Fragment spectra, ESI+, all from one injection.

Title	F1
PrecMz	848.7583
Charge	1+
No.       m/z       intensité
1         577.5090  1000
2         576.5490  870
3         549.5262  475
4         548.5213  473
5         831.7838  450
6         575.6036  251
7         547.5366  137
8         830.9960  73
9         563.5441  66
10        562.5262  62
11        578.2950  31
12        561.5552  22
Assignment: Tentative composition C53H100NO6+. What was isolated is the M+2 isotope of that ion. Elutes at 27.4 min.

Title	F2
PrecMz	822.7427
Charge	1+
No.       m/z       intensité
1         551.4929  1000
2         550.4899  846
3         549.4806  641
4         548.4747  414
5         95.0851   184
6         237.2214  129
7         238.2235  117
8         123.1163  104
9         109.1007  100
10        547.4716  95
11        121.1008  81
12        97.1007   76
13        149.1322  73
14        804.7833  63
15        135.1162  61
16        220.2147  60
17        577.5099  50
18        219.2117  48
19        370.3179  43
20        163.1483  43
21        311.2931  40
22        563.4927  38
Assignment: Fragments with one fitting formula: 149.1322 C11H17+, 135.1162 C10H15+, 123.1163 C9H15+, 121.1008 C9H13+, 109.1007 C8H13+, 97.1007 C7H13+, 95.0851 C7H11+. Elutes at 27.4 min.

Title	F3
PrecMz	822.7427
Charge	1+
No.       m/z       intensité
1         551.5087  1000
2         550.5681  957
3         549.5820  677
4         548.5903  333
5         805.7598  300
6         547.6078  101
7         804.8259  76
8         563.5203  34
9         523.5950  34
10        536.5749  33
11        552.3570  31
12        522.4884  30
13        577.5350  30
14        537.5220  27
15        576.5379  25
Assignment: Tentative composition C51H98NO6+. What was isolated is the M+2 isotope of that ion. Elutes at 27.4 min.

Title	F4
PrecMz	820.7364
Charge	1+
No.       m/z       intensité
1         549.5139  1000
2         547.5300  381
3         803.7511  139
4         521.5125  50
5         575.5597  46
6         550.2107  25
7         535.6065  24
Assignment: Tentative composition C51H98NO6+. This scan alone may not settle the call. Elutes at 27.4 min.

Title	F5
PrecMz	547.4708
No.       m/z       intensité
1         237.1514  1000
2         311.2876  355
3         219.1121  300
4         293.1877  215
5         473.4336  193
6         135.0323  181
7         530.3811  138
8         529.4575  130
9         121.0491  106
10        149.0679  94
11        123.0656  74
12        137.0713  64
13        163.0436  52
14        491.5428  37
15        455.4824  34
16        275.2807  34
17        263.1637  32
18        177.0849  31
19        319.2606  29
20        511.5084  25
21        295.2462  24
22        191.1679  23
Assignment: Composition C35H63O4+; not identified further. This scan alone may not settle the call. Elutes at 27.5 min.

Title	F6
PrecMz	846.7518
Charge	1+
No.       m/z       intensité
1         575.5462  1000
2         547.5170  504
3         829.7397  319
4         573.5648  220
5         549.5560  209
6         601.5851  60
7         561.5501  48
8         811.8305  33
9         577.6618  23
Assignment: Tentative composition C53H100NO6+. Elutes at 27.5 min.

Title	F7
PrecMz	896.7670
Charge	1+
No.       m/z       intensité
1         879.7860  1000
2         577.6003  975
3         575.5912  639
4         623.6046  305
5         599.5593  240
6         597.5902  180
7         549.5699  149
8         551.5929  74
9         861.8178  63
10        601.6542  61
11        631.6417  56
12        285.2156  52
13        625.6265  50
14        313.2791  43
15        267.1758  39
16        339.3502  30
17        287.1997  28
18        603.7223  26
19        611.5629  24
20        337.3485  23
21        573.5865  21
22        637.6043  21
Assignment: Tentative composition C57H102NO6+. Elutes at 27.5 min.

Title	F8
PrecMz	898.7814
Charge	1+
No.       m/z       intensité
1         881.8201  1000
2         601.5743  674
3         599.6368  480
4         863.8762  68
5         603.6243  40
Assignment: Tentative composition C57H104NO6+. This scan alone may not settle the call. Confidence 0.73. Elutes at 27.5 min.
Peak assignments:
- 601.5743 = C37H77O5+

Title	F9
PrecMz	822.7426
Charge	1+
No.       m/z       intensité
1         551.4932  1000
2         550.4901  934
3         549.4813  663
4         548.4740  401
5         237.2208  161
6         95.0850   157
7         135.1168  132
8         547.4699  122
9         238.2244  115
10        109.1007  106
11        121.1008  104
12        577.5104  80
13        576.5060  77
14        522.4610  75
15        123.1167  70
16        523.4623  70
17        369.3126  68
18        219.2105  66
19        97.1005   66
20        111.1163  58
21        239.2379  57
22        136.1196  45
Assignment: Tentative composition C51H98NO6+. What was isolated is the M+2 isotope of that ion. Elutes at 27.5 min.

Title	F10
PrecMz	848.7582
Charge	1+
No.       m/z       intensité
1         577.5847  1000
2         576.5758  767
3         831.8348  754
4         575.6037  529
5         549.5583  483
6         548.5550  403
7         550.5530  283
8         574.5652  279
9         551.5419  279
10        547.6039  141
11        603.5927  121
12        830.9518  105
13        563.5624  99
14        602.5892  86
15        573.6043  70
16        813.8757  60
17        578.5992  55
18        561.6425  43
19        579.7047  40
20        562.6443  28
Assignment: Composition C53H100NO6+; not identified further. What was isolated is the M+2 isotope of that ion. Elutes at 27.5 min.

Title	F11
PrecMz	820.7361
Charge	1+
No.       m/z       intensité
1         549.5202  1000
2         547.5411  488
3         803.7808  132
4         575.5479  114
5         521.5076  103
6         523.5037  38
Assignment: Tentative composition C51H98NO6+. This scan alone may not settle the call. Elutes at 27.5 min.

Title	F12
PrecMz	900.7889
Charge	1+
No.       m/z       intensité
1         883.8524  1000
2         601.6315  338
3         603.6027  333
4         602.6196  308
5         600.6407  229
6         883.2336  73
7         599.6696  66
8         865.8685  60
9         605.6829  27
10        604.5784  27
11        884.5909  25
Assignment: Composition C57H104NO6+; not identified further. What was isolated is the M+2 isotope of that ion. Elutes at 27.5 min.

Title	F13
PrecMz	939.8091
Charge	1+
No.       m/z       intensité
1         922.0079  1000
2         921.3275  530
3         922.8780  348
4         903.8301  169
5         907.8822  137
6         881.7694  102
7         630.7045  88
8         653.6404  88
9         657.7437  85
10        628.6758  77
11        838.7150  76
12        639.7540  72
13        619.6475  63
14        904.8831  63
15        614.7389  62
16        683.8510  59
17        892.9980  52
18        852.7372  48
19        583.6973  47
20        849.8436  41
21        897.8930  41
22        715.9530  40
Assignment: Tentative composition C59H107N2O6+. This ion alone may not settle the call. Elutes at 27.5 min.

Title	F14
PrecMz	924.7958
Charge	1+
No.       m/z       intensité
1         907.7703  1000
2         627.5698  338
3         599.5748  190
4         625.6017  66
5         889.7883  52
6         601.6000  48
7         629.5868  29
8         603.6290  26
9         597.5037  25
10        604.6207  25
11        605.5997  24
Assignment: Ion C59H106NO6+, likely [M+NH4]+ of C59H102O6; structure open. Class: Glycerolipids. This scan alone may not settle the call. Confidence 0.83. Elutes at 27.6 min.
Peak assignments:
- 599.5748 = C41H75O2+
- 627.5698 = C42H75O3+
- 907.7703 = C59H103O6+ (NH3 lost)

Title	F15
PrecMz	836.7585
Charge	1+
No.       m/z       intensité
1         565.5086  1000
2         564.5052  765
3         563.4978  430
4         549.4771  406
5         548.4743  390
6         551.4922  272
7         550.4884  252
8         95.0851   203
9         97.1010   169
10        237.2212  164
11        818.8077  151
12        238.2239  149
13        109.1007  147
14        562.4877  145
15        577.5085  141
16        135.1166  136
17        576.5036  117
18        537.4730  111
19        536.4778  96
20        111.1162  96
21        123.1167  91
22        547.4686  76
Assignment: Composition C52H100NO6+; not identified further. What was isolated is the M+2 isotope of that ion. Elutes at 27.6 min.

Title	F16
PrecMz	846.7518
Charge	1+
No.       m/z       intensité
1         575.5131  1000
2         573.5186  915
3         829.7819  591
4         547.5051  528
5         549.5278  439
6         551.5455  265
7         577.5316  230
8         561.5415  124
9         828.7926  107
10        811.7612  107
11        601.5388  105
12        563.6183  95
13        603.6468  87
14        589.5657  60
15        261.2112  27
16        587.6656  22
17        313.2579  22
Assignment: Tentative composition C53H100NO6+. Elutes at 27.6 min.

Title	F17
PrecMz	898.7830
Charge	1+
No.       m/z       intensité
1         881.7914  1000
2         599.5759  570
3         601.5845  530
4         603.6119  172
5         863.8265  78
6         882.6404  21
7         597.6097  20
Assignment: Tentative composition C57H104NO6+. Elutes at 27.7 min.

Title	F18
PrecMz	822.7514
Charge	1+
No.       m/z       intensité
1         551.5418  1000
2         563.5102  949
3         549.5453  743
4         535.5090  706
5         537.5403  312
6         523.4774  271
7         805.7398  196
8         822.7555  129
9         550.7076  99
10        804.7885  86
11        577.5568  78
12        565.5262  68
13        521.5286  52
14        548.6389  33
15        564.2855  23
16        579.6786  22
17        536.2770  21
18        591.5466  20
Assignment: Tentative composition C51H100NO6+. Elutes at 27.7 min.

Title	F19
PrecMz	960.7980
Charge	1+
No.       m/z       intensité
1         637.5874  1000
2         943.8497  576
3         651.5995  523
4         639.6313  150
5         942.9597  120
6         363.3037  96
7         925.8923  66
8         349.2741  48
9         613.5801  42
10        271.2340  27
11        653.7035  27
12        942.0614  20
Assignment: Composition C62H106NO6+; not identified further. This scan alone may not settle the call. Elutes at 27.7 min.

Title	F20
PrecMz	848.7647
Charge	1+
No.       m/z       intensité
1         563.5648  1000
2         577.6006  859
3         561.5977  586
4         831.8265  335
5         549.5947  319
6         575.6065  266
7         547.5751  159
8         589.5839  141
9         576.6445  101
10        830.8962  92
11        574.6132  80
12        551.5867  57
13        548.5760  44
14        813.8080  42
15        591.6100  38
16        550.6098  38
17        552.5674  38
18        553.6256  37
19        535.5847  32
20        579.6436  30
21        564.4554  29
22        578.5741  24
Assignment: Composition C53H102NO6+; not identified further. This scan alone may not settle the call. Elutes at 27.7 min.

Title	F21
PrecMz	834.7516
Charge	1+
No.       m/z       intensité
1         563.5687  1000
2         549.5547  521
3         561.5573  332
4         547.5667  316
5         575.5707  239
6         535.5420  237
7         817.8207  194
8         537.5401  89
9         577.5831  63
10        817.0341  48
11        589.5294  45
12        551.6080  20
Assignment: Tentative composition C52H100NO6+. Elutes at 27.7 min.

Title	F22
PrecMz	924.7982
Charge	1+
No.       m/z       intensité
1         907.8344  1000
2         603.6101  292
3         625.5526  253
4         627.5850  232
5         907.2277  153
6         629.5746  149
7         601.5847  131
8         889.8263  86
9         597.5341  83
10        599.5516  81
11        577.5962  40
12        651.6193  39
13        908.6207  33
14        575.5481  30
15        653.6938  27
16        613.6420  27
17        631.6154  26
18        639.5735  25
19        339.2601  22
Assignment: Tentative composition C59H106NO6+. Some main peaks are unassigned, so the spectrum may be mixed. Elutes at 27.7 min.

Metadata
Source given for the study: soil microbial community
Acquired on: LTQ Orbitrap Velos Pro
Sample: material: arid grassland soil; method: LC-MS/MS positive mode, reversed-phase lipidomics; time: 10 min after wet-up; treatment: rewetting with water to 19% gravimetric water
Data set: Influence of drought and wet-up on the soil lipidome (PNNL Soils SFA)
Keywords: soil lipidomics, drought, wet-up
Accession: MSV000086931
